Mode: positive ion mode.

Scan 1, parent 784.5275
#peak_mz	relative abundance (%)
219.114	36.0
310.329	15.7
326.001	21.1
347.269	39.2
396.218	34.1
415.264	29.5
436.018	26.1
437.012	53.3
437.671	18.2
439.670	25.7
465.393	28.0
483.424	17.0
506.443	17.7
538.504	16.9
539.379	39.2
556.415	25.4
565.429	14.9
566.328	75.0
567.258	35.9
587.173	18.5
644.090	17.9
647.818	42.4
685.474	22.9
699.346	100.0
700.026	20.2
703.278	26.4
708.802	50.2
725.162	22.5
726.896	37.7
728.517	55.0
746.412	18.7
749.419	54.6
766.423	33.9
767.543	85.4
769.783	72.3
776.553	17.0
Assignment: Best ion formula, uncertain: C48H70N3O6+. This ion alone may not settle the call. Observed at 855 s.

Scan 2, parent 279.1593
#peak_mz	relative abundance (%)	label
149.024	100.0	C8H5O3+
279.159	6.3	C16H23O4+ (precursor)
Assignment: [M+H]+ of C16H22O4; a weak lead is Dibutyl phthalate, CCCCOC(=O)c1ccccc1C(=O)OCCCC or something close to it. Estimated probability 0.52. Observed at 856 s.
Structure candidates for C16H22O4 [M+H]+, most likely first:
  Dibutyl phthalate, CCCCOC(=O)c1ccccc1C(=O)OCCCC, p=0.52
  Diisobutyl phthalate, CC(C)COC(=O)c1ccccc1C(=O)OCC(C)C, p=0.06
  Octyl hydrogen phthalate, CCCCCCCCOC(=O)c1ccccc1C(=O)O, p=0.05
  not listed, p=0.37

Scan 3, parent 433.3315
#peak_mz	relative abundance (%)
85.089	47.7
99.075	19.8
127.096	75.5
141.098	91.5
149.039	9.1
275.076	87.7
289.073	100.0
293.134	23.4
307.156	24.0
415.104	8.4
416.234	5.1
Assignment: Best ion formula, uncertain: C27H45O4+. A better scan would help confirm this. Much of the strong signal is not assigned to this ion. Observed at 858 s.

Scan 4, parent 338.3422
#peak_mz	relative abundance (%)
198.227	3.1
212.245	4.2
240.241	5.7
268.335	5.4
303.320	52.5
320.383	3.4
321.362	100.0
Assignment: Best ion formula, uncertain: C22H44NO+. A better scan would help confirm this. Observed at 859 s.

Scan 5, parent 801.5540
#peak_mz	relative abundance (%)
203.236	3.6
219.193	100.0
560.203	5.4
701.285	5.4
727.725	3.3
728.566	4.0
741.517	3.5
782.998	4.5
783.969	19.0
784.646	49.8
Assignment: Best ion formula, uncertain: C48H73N4O6+. A better scan would help confirm this. Observed at 871 s.

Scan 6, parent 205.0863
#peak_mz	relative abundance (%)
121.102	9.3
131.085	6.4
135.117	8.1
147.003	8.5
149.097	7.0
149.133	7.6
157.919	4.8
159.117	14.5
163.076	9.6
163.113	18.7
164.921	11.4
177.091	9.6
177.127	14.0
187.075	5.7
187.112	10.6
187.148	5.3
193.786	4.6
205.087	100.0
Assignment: Best ion formula, uncertain: C12H13O3+. A better scan would help confirm this. Observed at 875 s.

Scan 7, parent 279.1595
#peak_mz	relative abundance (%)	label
149.024	100.0	C8H5O3+
279.157	8.6	C16H23O4+ (precursor)
Assignment: [M+H]+ of C16H22O4; a weak lead is Dibutyl phthalate, CCCCOC(=O)c1ccccc1C(=O)OCCCC or something close to it. Estimated probability 0.52. Observed at 879 s.
Structure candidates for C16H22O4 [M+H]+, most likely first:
  Dibutyl phthalate, CCCCOC(=O)c1ccccc1C(=O)OCCCC, p=0.52
  Diisobutyl phthalate, CC(C)COC(=O)c1ccccc1C(=O)OCC(C)C, p=0.06
  Octyl hydrogen phthalate, CCCCCCCCOC(=O)c1ccccc1C(=O)O, p=0.06
  not listed, p=0.36

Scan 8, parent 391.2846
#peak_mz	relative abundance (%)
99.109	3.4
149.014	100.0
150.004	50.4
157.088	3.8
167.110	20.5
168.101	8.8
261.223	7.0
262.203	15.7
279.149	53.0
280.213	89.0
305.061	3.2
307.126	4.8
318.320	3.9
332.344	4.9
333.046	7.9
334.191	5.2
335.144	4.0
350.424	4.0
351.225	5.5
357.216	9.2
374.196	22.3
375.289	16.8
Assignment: Best ion formula, uncertain: C24H39O4+. A better scan would help confirm this. Much of the strong signal is not assigned to this ion. Observed at 895 s.

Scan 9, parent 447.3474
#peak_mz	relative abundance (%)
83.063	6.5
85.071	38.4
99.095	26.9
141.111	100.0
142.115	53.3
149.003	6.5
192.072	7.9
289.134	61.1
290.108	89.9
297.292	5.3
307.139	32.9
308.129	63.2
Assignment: Best ion formula, uncertain: C28H47O4+. A better scan would help confirm this. Much of the strong signal is not assigned to this ion. Observed at 898 s.

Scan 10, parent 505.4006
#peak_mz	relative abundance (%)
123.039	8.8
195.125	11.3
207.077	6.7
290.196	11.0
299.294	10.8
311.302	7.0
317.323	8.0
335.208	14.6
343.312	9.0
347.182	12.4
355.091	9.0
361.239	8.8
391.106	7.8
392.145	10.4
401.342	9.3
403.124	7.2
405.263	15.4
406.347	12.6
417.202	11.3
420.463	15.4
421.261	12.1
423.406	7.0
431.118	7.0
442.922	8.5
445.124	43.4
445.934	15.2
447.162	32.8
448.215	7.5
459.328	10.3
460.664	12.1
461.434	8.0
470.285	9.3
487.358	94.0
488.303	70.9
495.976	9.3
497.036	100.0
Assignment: Best ion formula, uncertain: C30H53N2O4+. A better scan would help confirm this. Much of the strong signal is not assigned to this ion. Observed at 899 s.

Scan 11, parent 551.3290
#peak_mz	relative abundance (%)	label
327.079	3.5
383.142	30.2	C22H24O4P+
439.205	100.0	C26H32O4P+
495.268	15.9	C30H40O4P+ loss of C4H8
Assignment: Tentatively bis(2,4-ditert-butylphenyl) phenyl phosphate, CC(C)(C)c1ccc(OP(=O)(Oc2ccccc2)Oc2ccc(C(C)(C)C)cc2C(C)(C)C)c(C(C)(C)C)c1 (C34H47O4P, [M+H]+). Class: Organic phosphoric acids and derivatives. Estimated probability 0.55. Observed at 900 s.
Structure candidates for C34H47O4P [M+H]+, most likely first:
  bis(2,4-ditert-butylphenyl) phenyl phosphate, CC(C)(C)c1ccc(OP(=O)(Oc2ccccc2)Oc2ccc(C(C)(C)C)cc2C(C)(C)C)c(C(C)(C)C)c1, p=0.55
  not listed, p=0.45

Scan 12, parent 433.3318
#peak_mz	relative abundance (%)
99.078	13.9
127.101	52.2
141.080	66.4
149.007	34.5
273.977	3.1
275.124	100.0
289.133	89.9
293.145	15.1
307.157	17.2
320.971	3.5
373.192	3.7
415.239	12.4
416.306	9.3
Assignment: Best ion formula, uncertain: C27H45O4+. A better scan would help confirm this. Much of the strong signal is not assigned to this ion. Observed at 903 s.

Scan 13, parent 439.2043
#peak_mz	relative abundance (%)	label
327.079	62.3	C18H16O4P+
383.142	100.0	C22H24O4P+ loss of C4H8
439.203	55.5	C26H32O4P+ (precursor)
Assignment: Likely formula C26H31O4P ([M+H]+, ion C26H32O4P+). Estimated probability 0.78. Observed at 903 s.
Structure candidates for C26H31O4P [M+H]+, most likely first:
  bis(4-tert-butylphenyl) phenyl phosphate, CC(C)(C)c1ccc(OP(=O)(Oc2ccccc2)Oc2ccc(C(C)(C)C)cc2)cc1, p=0.30
  bis(2-tert-butylphenyl) phenyl phosphate, CC(C)(C)c1ccccc1OP(=O)(Oc1ccccc1)Oc1ccccc1C(C)(C)C, p=0.12
  (2,4-ditert-butylphenyl) diphenyl phosphate, CC(C)(C)c1ccc(OP(=O)(Oc2ccccc2)Oc2ccccc2)c(C(C)(C)C)c1, p=0.03
  not listed, p=0.55

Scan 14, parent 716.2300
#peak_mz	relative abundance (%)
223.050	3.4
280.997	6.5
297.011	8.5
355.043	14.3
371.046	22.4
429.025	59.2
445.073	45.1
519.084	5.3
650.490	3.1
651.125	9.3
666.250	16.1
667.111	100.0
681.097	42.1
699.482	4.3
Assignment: Reads as siloxane background ion. A better scan would help confirm this. Estimated probability 0.93. Observed at 906 s.

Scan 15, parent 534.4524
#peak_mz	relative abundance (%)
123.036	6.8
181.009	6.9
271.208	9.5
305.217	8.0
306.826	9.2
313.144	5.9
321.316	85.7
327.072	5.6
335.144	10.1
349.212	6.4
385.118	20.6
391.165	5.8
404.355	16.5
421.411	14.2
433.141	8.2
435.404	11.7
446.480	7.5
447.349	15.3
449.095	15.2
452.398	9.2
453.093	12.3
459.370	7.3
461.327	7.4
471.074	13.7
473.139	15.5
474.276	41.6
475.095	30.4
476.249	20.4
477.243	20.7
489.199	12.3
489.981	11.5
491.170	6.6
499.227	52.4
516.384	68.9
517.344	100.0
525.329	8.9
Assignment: Best ion formula, uncertain: C33H60NO4+. Much of the strong signal is not assigned to this ion. Observed at 916 s.

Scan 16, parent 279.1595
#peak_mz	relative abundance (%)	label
149.024	100.0	C8H5O3+
279.157	10.8	C16H23O4+ (precursor)
Assignment: [M+H]+ of C16H22O4; a weak lead is Dibutyl phthalate, CCCCOC(=O)c1ccccc1C(=O)OCCCC or something close to it. Class: Benzene and substituted derivatives. Estimated probability 0.52. Observed at 919 s.
Structure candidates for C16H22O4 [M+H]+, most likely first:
  Dibutyl phthalate, CCCCOC(=O)c1ccccc1C(=O)OCCCC, p=0.52
  Diisobutyl phthalate, CC(C)COC(=O)c1ccccc1C(=O)OCC(C)C, p=0.07
  Octyl hydrogen phthalate, CCCCCCCCOC(=O)c1ccccc1C(=O)O, p=0.05
  not listed, p=0.36

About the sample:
Instrument: LTQ Velos ETD
Run type: pooled QC
Method: LC-MS/MS lipidomics, positive mode
Dataset: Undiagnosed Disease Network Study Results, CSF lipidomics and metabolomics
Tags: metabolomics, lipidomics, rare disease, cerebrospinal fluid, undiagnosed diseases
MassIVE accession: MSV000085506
